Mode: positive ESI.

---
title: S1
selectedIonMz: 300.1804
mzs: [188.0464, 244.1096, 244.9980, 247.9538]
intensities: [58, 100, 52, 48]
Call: Best ion formula, uncertain: C15H26NO5+. This scan alone may not settle the call. Much of the strong signal is not assigned to this ion. The spectrum may be mixed. Observed at 1.4 min. Collision energy 30.

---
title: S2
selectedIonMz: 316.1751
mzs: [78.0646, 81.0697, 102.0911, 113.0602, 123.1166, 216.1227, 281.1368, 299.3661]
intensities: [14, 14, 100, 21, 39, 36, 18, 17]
assignment: [null, "C6H9+", null, "C6H9O2+", "C9H15+", "C10H18NO4+", null, null]
Call: Best ion formula, uncertain: C15H26NO6+. The spectrum may be mixed. Observed at 1.4 min. Collision energy 30.

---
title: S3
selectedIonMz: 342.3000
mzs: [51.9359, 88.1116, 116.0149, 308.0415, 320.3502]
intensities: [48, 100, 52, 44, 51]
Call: Ion formula C20H40NO3+; adduct and structure open. Much of the strong signal is not assigned to this ion. The spectrum may be mixed. Observed at 1.4 min. Collision energy 30.

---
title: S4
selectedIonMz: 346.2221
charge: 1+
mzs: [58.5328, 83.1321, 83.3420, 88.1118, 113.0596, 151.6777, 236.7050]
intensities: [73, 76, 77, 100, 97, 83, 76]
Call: Best ion formula, uncertain: C17H32NO6+. This scan alone may not settle the call. Much of the strong signal is not assigned to this ion. Observed at 1.4 min. Collision energy 30.

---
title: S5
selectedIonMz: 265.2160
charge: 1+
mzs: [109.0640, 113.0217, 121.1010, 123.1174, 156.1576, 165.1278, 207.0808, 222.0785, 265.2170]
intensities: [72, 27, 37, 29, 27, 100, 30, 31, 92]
assignment: ["C7H9O+", null, "C9H13+", "C9H15+", null, "C11H17O+", null, null, "precursor"]
Call: Best ion formula, uncertain: C17H29O2+. Observed at 1.4 min. Collision energy 30.

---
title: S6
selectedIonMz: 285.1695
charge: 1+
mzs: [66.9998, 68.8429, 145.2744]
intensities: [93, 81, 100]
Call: Best ion formula, uncertain: C15H25O5+. This scan alone may not settle the call. Much of the strong signal is not assigned to this ion. The spectrum may be mixed. Observed at 1.4 min. Collision energy 30.

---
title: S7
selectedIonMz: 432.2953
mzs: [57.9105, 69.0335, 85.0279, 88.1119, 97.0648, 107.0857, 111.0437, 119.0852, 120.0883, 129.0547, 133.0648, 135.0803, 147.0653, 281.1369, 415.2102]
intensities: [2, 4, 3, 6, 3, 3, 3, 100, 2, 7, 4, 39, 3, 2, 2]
assignment: [null, "C4H5O+", null, "C5H14N+", null, null, null, "C9H11+", null, "C6H9O3+", null, "C9H11O+", null, null, null]
Call: Best ion formula, uncertain: C22H42NO7+. Another ion of the same compound would help confirm this. The spectrum may be mixed. Observed at 1.4 min. Collision energy 30.

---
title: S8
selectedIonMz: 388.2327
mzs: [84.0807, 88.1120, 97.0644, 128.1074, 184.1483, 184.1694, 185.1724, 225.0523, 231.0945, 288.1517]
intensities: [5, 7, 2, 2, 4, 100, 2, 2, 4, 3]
assignment: ["C5H10N+", "C5H14N+", null, null, null, "C11H22NO+", null, null, null, null]
Call: Best ion formula, uncertain: C19H34NO7+. This scan alone may not settle the call. The spectrum may be mixed. Observed at 1.4 min. Collision energy 30.

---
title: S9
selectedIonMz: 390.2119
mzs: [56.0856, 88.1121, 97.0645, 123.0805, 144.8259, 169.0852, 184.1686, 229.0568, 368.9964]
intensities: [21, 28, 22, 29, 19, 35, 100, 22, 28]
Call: Fragments with one fitting formula: 123.0805 C8H11O+, 97.0645 C6H9O+, 88.1121 C5H14N+. No formula scored well. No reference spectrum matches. The spectrum may be mixed. Observed at 1.4 min. Collision energy 30.

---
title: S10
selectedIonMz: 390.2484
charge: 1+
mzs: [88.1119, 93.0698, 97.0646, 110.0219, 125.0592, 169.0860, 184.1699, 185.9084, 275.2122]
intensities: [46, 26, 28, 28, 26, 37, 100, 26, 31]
assignment: ["C5H14N+", "C7H9+", "C6H9O+", null, "C7H9O2+", "C9H13O3+", "C11H22NO+", null, null]
Call: Best ion formula, uncertain: C19H36NO7+. Another ion of the same compound would help confirm this. Observed at 1.4 min. Collision energy 30.

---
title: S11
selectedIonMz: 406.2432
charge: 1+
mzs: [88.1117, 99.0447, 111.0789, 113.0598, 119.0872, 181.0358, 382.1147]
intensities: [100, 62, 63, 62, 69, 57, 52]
assignment: ["C5H14N+", "C5H7O2+", null, "C6H9O2+", null, "C8H7NO4+•", null]
Call: Best ion formula, uncertain: C19H36NO8+. This scan alone may not settle the call. Observed at 1.4 min. Collision energy 30.

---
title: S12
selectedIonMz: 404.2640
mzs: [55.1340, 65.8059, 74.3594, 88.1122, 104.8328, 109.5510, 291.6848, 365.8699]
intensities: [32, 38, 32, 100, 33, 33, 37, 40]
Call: Best ion formula, uncertain: C20H38NO7+. This scan alone may not settle the call. Much of the strong signal is not assigned to this ion. Observed at 1.4 min. Collision energy 30.

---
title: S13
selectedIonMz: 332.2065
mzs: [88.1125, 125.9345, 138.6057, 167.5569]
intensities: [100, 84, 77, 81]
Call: Best ion formula, uncertain: C16H30NO6+. This scan alone may not settle the call. Much of the strong signal is not assigned to this ion. The spectrum may be mixed. Observed at 1.4 min. Collision energy 30.

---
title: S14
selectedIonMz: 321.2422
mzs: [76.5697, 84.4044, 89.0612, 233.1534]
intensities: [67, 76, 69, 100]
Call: Ion formula C20H33O3+; adduct and structure open. This scan alone may not settle the call. Much of the strong signal is not assigned to this ion. Observed at 1.4 min. Collision energy 30.

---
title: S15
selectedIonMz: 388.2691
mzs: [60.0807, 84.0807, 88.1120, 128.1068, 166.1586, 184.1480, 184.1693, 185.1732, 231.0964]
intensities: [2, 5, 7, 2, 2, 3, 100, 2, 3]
assignment: [null, "C5H10N+", "C5H14N+", null, null, null, "C11H22NO+", null, null]
Call: Best ion formula, uncertain: C20H38NO6+. This scan alone may not settle the call. The spectrum may be mixed. Observed at 1.4 min. Collision energy 30.

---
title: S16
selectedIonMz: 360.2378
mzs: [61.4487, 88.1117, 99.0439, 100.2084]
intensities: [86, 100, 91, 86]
assignment: [null, "C5H14N+", "C5H7O2+", null]
Call: Ion formula C18H34NO6+; adduct and structure open. This scan alone may not settle the call. The spectrum may be mixed. Observed at 1.4 min. Collision energy 30.

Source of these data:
Source: Caenorhabditis elegans
Mass spectrometer: Thermo Orbitrap ID-X Tribrid
Material: whole worms (day 1 adults)
Genotype: wild type
Medium: NGM plates with OP50, 51 mM NaCl
Method: positive mode lipidomics, C18
Time: day 1 adult
Sample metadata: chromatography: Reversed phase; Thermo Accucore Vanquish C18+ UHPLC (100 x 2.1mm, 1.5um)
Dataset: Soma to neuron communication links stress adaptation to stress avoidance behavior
